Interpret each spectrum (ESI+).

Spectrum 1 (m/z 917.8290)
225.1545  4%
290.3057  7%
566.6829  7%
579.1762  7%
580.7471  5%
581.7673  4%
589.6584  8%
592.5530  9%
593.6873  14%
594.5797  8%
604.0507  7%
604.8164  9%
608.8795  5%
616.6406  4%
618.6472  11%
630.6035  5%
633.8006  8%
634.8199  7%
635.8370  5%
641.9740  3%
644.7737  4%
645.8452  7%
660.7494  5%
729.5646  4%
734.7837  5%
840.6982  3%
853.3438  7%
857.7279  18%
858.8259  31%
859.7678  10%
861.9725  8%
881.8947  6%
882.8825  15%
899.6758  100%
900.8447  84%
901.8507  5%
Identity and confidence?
Ion formula probably C57H109N2O6+. Another ion of the same compound would help confirm this. Some main peaks are unassigned, so the spectrum may be mixed. Elutes at 4294 s.

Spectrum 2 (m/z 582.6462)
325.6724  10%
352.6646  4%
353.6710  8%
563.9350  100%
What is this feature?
Reads as inorganic or metal-containing ion. Elutes at 4281 s.

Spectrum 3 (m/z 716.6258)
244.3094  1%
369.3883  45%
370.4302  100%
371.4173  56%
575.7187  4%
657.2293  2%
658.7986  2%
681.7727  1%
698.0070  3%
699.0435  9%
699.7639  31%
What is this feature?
Ion formula probably C49H80NO2+. What was isolated is the M+2 isotope of that ion. Elutes at 4315 s.

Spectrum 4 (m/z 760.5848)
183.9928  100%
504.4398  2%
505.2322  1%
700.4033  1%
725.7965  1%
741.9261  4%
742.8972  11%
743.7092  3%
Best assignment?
Ion formula probably C42H83NO8P+. Class: Glycerophospholipids. Elutes at 4320 s.
Peak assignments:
- 183.9928 C7H5O4P+•

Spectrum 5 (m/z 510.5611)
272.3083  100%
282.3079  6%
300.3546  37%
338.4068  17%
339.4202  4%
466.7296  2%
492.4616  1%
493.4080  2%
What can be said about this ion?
The ion is C34H72NO+. This scan alone may not settle the call. Some main peaks are unassigned, so the spectrum may be mixed. Elutes at 4299 s.

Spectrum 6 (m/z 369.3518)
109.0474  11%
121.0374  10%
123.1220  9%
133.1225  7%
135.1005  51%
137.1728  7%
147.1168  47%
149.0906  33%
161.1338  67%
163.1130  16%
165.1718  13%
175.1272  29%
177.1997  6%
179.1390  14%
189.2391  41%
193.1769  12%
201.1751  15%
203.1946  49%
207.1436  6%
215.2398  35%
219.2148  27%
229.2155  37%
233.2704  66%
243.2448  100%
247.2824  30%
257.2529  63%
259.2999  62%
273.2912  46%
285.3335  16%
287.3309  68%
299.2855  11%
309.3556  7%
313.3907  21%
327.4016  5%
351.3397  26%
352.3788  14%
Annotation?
The ion is C27H45+. This scan alone may not settle the call. Some main peaks are unassigned, so the spectrum may be mixed. Elutes at 4287 s.

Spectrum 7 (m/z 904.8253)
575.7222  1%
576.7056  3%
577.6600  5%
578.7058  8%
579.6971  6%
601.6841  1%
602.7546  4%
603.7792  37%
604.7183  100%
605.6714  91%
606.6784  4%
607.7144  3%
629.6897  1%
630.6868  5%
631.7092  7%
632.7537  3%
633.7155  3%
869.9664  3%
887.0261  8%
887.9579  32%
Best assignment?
The ion is C57H108NO6+. What was isolated is the M+2 isotope of that ion. Elutes at 4290 s.

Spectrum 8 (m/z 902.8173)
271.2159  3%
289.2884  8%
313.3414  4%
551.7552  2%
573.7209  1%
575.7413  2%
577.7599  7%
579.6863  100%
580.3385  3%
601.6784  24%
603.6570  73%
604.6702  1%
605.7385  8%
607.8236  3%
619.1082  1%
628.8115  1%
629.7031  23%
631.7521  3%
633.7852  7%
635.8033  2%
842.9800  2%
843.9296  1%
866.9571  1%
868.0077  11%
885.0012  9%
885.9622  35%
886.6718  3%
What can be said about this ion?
Ion formula probably C57H108NO6+. Elutes at 4323 s.

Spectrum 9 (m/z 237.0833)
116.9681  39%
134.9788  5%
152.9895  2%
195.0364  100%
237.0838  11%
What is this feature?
Likely calcium adduct ion: CaC8H21O3S+. Elutes at 4275 s.

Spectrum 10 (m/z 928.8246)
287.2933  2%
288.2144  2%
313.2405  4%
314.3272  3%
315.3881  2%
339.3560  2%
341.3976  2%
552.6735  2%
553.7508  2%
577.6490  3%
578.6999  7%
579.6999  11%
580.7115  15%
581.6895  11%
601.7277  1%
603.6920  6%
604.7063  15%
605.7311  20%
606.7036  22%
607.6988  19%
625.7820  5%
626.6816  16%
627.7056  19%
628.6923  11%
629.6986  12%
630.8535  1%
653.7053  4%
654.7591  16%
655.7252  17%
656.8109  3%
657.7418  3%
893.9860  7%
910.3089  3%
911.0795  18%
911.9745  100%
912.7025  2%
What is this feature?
Ion formula probably C59H108NO6+. What was isolated is the M+2 isotope of that ion. Elutes at 4279 s.

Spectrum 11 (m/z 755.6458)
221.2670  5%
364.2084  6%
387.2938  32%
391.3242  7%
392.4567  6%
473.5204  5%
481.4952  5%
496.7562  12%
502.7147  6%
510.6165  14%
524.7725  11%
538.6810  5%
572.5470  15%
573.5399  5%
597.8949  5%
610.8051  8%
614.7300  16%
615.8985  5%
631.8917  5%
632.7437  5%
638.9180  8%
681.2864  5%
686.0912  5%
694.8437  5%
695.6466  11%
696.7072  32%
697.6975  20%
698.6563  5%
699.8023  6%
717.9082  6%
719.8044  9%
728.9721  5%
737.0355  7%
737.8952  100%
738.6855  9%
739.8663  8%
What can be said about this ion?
Ion formula probably C44H88N2O5P+. This scan alone may not settle the call. Elutes at 4324 s.

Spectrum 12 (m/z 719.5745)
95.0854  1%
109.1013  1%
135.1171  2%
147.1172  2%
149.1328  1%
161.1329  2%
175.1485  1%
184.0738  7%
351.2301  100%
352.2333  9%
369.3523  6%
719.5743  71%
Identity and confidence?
Probably CE 22:6, C49H76O2, as [M+Na]+. Elutes at 4311 s.
Peak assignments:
- 719.5743 C49H76NaO2+ (precursor)
- 369.3523 C27H45+
- 351.2301 C22H32NaO2+

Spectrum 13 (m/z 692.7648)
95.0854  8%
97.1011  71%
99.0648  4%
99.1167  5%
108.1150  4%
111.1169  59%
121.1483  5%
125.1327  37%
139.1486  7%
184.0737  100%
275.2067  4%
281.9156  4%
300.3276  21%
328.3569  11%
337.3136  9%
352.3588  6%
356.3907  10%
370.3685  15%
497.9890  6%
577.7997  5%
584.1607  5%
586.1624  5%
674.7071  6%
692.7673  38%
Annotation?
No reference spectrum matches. No confident formula. Small ions: 139.1486 C10H19+, 125.1327 C9H17+, 111.1169 C8H15+, 99.1167 C7H15+, 97.1011 C7H13+, 95.0854 C7H11+. Elutes at 4274 s.

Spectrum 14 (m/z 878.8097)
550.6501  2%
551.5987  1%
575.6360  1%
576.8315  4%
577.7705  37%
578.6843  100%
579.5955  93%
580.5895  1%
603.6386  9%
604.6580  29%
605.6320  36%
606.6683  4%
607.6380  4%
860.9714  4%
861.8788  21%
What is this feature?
Ion formula probably C55H106NO6+. What was isolated is the M+2 isotope of that ion. Elutes at 4283 s.

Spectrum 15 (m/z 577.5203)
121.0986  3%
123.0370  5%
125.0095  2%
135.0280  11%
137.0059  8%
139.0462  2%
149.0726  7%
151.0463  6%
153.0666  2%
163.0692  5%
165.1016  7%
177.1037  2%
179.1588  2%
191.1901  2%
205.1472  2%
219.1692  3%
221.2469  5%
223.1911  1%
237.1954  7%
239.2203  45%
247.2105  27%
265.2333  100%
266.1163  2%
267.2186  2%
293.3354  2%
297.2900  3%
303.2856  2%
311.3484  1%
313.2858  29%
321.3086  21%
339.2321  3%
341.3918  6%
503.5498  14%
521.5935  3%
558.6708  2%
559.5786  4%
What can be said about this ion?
The ion is C37H69O4+. This scan alone may not settle the call. Some main peaks are unassigned, so the spectrum may be mixed. Elutes at 4285 s.

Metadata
Source: Homo sapiens
Mass spectrometer: LTQ Orbitrap Velos
Treatment: icMERS-CoV infection
Method: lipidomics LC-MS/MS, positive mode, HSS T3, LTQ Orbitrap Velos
Material: primary lung fibroblasts
Time: 48 h
Project: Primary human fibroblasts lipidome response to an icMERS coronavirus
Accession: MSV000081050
